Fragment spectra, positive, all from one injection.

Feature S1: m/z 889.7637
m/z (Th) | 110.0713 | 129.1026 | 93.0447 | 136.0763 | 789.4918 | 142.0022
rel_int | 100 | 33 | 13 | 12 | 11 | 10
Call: Fragments with one fitting formula: 129.1026 C6H13N2O+, 110.0713 C5H8N3+, 93.0447 C5H5N2+. Commonly read as 110.0713 (histidine immonium), though other structures fit. The spectrum may be mixed. RT 824 s. Collision energy 50.

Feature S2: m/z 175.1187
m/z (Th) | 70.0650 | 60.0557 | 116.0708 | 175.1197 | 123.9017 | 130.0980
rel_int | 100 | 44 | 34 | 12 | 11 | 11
annotation | C4H8N+ | - | C5H10NO2+ (loss of CH5N3) | C6H15N4O2+ (precursor) | - | C5H12N3O+ (loss of CH3NO)
Call: Tentatively Arginine, NC(N)=NCCCC(N)C(=O)O (C6H14N4O2, [M+H]+). Confidence 0.68. RT 824 s. Collision energy 50.
Candidates for C6H14N4O2 [M+H]+, with the chance of each: Arginine, NC(N)=NCCCC(N)C(=O)O (68%) | not listed (32%)

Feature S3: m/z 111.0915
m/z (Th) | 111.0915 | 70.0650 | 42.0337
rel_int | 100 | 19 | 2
annotation | C6H11N2+ (precursor) | C4H8N+ (loss of C2H3N) | C2H4N+ (loss of C4H7N)
Call: Composition C6H11N2+; not identified further. A better scan would help confirm this. Confidence 0.97. RT 824 s. Collision energy 50.

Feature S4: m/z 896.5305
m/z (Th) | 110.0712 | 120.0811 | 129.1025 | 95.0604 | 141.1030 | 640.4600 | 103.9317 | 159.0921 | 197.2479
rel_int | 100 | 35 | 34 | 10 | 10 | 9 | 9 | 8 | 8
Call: Fragments with one fitting formula: 129.1025 C6H13N2O+, 120.0811 C8H10N+, 110.0712 C5H8N3+, 95.0604 C5H7N2+. Commonly read as 120.0811 (phenylalanine immonium), 110.0712 (histidine immonium), though other structures fit. The spectrum may be mixed. RT 824 s. Collision energy 50.

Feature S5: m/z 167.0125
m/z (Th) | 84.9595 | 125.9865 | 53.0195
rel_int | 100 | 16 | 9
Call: Likely calcium adduct ion: CaC5H7N2O2+. A better scan would help confirm this. Confidence 0.87. RT 825 s. Collision energy 50.

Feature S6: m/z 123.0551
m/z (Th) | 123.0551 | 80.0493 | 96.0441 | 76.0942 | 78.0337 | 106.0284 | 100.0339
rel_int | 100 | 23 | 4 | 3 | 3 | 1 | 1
annotation | C6H7N2O+ (precursor) | C5H6N+ (loss of HNCO) | C5H6NO+ (loss of HCN) | - | C5H4N+ (loss of CH3NO) | C6H4NO+ (loss of NH3) | -
Call: [M+H]+ of C6H6N2O, probably Nicotinamide, NC(=O)c1cccnc1. Likely class: Pyridines and derivatives. Confidence 0.70. RT 824 s. Collision energy 50.
Candidates for C6H6N2O [M+H]+, with the chance of each: Nicotinamide, NC(=O)c1cccnc1 (70%) | not listed (30%)

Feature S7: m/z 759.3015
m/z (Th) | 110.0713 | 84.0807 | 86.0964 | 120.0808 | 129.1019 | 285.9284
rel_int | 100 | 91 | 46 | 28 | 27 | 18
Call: Fragments with one fitting formula: 129.1019 C6H13N2O+, 120.0808 C8H10N+, 110.0713 C5H8N3+, 86.0964 C5H12N+, 84.0807 C5H10N+. Commonly read as 120.0808 (phenylalanine immonium), 110.0713 (histidine immonium), 86.0964 (leucine or isoleucine immonium), though other structures fit. The spectrum may be mixed. RT 824 s. Collision energy 50.

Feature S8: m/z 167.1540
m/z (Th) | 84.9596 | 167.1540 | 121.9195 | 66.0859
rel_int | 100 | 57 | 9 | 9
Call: Ion formula probably C10H19N2+. Much of the strong signal is not assigned to this ion. The spectrum may be mixed. RT 824 s. Collision energy 50.

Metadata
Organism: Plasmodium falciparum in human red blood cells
Instrument: Thermo Orbitrap Exploris 240
Sample metadata: strain: PfD7-GFP; health: infected; time: 12 h; dose: 41 µM; material: red blood cells; chromatography: HILIC; Atlantis Premier BEH Z-HILIC (100 x 2.1mm, 1.7um)
Project: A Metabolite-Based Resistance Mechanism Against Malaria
